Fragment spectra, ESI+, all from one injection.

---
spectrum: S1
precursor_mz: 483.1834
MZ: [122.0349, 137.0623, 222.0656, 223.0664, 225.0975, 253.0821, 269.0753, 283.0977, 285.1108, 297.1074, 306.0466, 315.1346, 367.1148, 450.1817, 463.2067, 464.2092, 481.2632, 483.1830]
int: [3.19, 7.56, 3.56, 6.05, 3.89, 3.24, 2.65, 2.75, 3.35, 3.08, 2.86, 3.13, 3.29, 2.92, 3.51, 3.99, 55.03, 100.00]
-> Ion formula C21H32NaO11+; adduct and structure open. Another ion of the same compound would help confirm this. Observed at 2.7 min.

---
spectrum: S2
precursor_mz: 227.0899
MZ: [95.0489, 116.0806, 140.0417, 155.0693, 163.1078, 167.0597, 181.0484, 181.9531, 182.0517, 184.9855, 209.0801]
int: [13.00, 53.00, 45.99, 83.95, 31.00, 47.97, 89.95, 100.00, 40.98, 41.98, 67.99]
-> Precursor loses C2H6O to 181.0484. Low-mass fragments fit 116.0806 C4H10N3O+. Observed at 2.6 min.

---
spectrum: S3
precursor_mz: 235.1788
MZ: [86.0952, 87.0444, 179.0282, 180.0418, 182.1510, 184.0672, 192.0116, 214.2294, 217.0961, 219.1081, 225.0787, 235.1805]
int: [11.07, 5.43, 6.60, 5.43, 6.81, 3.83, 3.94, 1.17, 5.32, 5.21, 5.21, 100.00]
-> Ion formula C14H23N2O+; adduct and structure open. A better scan would help confirm this. Observed at 2.4 min.

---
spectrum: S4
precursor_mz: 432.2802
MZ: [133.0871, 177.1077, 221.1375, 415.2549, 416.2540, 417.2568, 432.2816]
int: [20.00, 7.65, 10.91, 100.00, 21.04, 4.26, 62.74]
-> Tentative composition C18H42NO10+. Another ion of the same compound would help confirm this. Observed at 2.8 min.
Peak assignments: m/z 221.1375 C10H21O5+; m/z 415.2549 C18H39O10+; m/z 432.2816 C18H42NO10+ precursor

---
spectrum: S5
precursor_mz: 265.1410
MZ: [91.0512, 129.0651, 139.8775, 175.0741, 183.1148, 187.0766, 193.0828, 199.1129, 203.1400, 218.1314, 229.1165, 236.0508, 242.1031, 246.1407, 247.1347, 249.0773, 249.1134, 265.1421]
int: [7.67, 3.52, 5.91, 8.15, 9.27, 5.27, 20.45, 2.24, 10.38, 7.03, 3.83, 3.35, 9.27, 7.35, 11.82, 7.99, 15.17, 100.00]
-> Ion formula C15H21O4+; adduct and structure open. A better scan would help confirm this. Observed at 2.7 min.

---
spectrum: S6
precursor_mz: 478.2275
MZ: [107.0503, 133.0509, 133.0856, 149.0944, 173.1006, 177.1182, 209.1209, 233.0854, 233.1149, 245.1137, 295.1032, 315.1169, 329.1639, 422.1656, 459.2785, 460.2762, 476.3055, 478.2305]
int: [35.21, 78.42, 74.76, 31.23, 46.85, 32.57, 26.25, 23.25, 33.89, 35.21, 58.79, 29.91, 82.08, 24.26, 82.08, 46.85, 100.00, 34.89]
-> Tentative composition C21H36NO11+. Observed at 2.7 min.

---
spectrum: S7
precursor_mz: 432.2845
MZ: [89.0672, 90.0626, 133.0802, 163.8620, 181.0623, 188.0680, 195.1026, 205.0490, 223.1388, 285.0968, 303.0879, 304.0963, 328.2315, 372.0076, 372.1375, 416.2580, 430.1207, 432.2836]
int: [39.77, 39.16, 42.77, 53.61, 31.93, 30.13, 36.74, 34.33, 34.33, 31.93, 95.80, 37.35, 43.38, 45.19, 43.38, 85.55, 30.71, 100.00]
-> Tentative composition C24H38N3O4+. A better scan would help confirm this. Much of the strong signal is not assigned to this ion. Observed at 2.6 min.

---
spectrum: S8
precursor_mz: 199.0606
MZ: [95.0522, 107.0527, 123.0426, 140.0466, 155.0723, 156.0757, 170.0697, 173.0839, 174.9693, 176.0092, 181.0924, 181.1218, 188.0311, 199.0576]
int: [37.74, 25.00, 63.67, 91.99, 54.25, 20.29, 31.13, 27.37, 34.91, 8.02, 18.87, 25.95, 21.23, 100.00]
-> C9H11O5+; most likely C9H10O5 as [M+H]+. No structure assigned. Observed at 2.5 min.

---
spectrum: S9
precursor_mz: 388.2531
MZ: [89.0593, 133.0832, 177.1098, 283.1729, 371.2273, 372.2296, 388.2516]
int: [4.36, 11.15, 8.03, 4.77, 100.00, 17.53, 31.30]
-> Likely Octaethylene glycol, OCCOCCOCCOCCOCCOCCOCCOCCO (C16H34O9, [M+NH4]+). Likely class: Organooxygen compounds. A better scan would help confirm this. Observed at 2.6 min.
Peak assignments: m/z 89.0593 C4H9O2+ (piece *CCOCCO); m/z 283.1729 C12H27O7+ (piece *OCCOCCOCCOCCOCCOCCO); m/z 371.2273 C16H35O9+; m/z 388.2516 C16H38NO9+ precursor
Structure candidates for C16H34O9 [M+NH4]+, most likely first: Octaethylene glycol, OCCOCCOCCOCCOCCOCCOCCOCCO, p=85%; none of these, p=15%

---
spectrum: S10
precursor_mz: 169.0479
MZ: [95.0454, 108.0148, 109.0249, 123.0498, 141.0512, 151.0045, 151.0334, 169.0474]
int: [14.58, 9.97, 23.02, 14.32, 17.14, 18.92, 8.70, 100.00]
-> C6H10NaO4+; most likely C6H10O4 as [M+Na]+. No structure assigned. A better scan would help confirm this. Observed at 2.3 min.
Peak assignments: m/z 95.0454 C4H8NaO+; m/z 109.0249 C4H6NaO2+; m/z 141.0512 C5H10NaO3+; m/z 169.0474 C6H10NaO4+ precursor
Structure candidates for C6H10O4 [M+Na]+, most likely first: Diethyl oxalate, CCOC(=O)C(=O)OCC, p=16%; none of these, p=84%

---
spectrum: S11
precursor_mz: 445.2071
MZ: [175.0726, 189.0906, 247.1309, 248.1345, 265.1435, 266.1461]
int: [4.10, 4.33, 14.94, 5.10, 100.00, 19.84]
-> C21H33O10+; most likely C21H32O10 as [M+H]+. No structure assigned. A better scan would help confirm this. Observed at 2.7 min.
Peak assignments: m/z 189.0906 C12H13O2+; m/z 247.1309 C15H19O3+; m/z 265.1435 C15H21O4+
Structure candidates for C21H32O10 [M+H]+, most likely first: dihydrophaseic acid 4-O-glucoside, CC(C=CC1(O)C2(C)COC1(C)CC(OC1OC(CO)C(O)C(O)C1O)C2)=CC(=O)O, p=35%; none of these, p=65%

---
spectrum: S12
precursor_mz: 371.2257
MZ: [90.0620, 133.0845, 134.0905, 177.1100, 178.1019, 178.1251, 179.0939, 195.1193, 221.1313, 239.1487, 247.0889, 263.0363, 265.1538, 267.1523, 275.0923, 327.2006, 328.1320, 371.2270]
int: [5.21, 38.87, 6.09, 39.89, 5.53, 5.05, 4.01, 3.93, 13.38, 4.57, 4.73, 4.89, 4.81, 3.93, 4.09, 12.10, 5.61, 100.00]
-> Ion formula C16H35O9+; adduct and structure open. A better scan would help confirm this. Observed at 2.6 min.

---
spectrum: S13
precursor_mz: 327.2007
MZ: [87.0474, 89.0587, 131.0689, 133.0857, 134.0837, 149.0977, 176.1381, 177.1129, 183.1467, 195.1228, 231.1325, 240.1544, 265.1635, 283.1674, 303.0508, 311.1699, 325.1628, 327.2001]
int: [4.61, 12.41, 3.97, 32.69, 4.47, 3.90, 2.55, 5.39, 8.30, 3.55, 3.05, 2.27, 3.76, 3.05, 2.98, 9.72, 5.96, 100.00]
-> Likely heptaethylene glycol, OCCOCCOCCOCCOCCOCCOCCO (C14H30O8, [M+H]+). Likely class: Organooxygen compounds. Observed at 2.5 min.
Peak assignments: m/z 89.0587 C4H9O2+ (piece *CCOCCO); m/z 131.0689 C6H11O3+; m/z 133.0857 C6H13O3+ (piece *CCOCCOCCO); m/z 195.1228 C8H19O5+ (piece *OCCOCCOCCOCCO); m/z 265.1635 C12H25O6+ (piece *CCOCCOCCOCCOCCOCCO); m/z 311.1699 C13H27O8+; m/z 327.2001 C14H31O8+ precursor
Structure candidates for C14H30O8 [M+H]+, most likely first: heptaethylene glycol, OCCOCCOCCOCCOCCOCCOCCO, p=71%; none of these, p=29%

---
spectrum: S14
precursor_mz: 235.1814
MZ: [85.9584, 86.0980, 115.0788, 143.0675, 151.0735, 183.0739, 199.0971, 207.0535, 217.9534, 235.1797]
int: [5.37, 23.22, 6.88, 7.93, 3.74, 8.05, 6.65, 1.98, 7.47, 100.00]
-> Tentative composition C14H23N2O+. Observed at 2.4 min.

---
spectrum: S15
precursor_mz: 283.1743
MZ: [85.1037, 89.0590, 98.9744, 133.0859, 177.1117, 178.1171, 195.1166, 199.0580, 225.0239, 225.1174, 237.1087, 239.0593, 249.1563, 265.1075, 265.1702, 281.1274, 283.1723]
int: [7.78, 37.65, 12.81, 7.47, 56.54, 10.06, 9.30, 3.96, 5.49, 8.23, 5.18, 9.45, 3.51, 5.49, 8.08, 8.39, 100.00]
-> Tentatively Hexaethylene glycol, OCCOCCOCCOCCOCCOCCO or a related isomer (C12H26O7, [M+H]+). Observed at 2.3 min.
Peak assignments: m/z 89.0590 C4H9O2+; m/z 133.0859 C6H13O3+; m/z 177.1117 C8H17O4+; m/z 283.1723 C12H27O7+ precursor
Structure candidates for C12H26O7 [M+H]+, most likely first: Hexaethylene glycol, OCCOCCOCCOCCOCCOCCO, p=39%; none of these, p=61%

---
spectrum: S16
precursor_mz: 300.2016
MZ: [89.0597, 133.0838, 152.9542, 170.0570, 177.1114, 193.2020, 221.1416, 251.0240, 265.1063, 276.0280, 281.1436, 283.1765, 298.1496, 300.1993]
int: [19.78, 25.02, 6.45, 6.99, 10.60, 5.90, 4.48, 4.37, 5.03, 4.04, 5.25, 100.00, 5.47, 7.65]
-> Tentative composition C12H30NO7+. Another ion of the same compound would help confirm this. Observed at 2.3 min.

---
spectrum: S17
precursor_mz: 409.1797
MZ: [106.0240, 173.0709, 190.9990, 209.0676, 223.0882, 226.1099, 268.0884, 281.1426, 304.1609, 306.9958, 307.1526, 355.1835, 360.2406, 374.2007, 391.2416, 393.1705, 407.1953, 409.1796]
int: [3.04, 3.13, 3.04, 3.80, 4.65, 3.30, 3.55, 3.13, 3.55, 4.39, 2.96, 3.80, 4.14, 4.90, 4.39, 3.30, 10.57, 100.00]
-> Tentative composition C19H30NaO8+. Another ion of the same compound would help confirm this. Observed at 2.6 min.

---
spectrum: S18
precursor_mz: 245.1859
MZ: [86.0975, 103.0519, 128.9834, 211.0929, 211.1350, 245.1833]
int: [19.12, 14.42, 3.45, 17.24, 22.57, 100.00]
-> Ion formula C12H25N2O3+; adduct and structure open. A better scan would help confirm this. Observed at 2.4 min.

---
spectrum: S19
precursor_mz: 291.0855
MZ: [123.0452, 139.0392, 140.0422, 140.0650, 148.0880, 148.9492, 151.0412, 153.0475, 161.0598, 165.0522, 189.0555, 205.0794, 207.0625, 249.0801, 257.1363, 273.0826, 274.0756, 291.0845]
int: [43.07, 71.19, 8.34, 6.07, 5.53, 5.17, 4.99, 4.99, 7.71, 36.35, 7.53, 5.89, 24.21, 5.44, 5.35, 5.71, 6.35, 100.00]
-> Ion formula C15H15O6+; adduct and structure open. A better scan would help confirm this. Observed at 2.3 min.

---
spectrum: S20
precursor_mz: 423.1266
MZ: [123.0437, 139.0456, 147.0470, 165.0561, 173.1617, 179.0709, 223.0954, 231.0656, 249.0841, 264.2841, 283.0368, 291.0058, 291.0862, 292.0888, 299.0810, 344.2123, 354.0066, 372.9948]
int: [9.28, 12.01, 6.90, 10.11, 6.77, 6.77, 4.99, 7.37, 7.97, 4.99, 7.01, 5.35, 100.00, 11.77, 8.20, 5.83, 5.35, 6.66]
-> Tentatively Oc1ccc(C2Oc3cc(OC4OCC(O)C(O)C4O)cc(O)c3CC2O)cc1O or a related isomer (C20H22O10, [M+H]+). Observed at 2.2 min.
Peak assignments: m/z 123.0437 C7H7O2+; m/z 179.0709 C10H11O3+; m/z 223.0954 C12H15O4+; m/z 231.0656 C13H11O4+; m/z 291.0862 C15H15O6+
Structure candidates for C20H22O10 [M+H]+, most likely first: OCC1OC(Oc2cc(O)c3c(c2)OC(c2ccc(O)c(O)c2)C(O)C3)C(O)C1O, p=14%; O=C(CCc1ccc(O)c(O)c1)c1ccc(O)c(OC2OCC(O)C(O)C2O)c1O, p=10%; Oc1ccc(C2Oc3cc(OC4OCC(O)C(O)C4O)cc(O)c3CC2O)cc1O, p=9%; O=C(CCc1ccc(O)c(O)c1)c1c(O)cc(O)cc1OC1OCC(O)C(O)C1O, p=6%; OCC1OC(OC2Cc3c(O)cc(O)cc3OC2c2ccc(O)c(O)c2)C(O)C1O, p=5%; none of these, p=56%

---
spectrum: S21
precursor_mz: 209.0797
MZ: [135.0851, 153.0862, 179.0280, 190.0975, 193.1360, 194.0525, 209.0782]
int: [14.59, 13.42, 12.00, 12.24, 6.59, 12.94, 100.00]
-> Tentative composition C11H13O4+. A better scan would help confirm this. Observed at 2.5 min.

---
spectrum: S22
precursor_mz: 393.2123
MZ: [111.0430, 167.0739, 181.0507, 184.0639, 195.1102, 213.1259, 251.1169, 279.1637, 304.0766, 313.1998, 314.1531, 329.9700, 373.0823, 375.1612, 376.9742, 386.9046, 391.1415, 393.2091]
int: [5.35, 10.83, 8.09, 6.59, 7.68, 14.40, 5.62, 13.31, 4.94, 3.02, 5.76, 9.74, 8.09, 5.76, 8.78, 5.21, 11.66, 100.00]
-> Tentative composition C16H34NaO9+. Another ion of the same compound would help confirm this. Observed at 2.4 min.

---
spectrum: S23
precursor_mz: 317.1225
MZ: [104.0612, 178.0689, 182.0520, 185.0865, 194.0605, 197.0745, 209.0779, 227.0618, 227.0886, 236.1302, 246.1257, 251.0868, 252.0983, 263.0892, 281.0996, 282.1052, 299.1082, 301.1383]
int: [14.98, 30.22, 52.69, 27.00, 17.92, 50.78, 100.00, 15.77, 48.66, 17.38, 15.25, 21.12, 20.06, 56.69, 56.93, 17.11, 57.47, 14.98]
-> Tentative composition C14H21O8+. A better scan would help confirm this. Much of the strong signal is not assigned to this ion. Observed at 2.5 min.

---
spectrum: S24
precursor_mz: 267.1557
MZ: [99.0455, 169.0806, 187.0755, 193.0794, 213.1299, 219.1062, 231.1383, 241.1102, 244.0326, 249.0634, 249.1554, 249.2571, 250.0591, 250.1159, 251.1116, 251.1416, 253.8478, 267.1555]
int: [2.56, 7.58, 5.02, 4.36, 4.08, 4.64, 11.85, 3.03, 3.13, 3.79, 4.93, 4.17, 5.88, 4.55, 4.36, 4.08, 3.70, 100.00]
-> Tentative composition C13H24NaO4+. A better scan would help confirm this. Observed at 2.7 min.

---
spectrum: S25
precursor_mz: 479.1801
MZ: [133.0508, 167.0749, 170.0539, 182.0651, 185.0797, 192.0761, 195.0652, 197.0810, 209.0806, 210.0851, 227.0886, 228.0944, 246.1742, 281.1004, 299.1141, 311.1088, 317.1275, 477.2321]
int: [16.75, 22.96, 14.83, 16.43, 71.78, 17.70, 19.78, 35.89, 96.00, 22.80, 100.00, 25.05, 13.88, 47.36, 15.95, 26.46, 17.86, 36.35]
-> Precursor loses C6H10O5 to 317.1275, C6H12O6 to 299.1141. Observed at 2.5 min.

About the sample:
Sample origin: Homo sapiens
Instrument: maXis
Preparation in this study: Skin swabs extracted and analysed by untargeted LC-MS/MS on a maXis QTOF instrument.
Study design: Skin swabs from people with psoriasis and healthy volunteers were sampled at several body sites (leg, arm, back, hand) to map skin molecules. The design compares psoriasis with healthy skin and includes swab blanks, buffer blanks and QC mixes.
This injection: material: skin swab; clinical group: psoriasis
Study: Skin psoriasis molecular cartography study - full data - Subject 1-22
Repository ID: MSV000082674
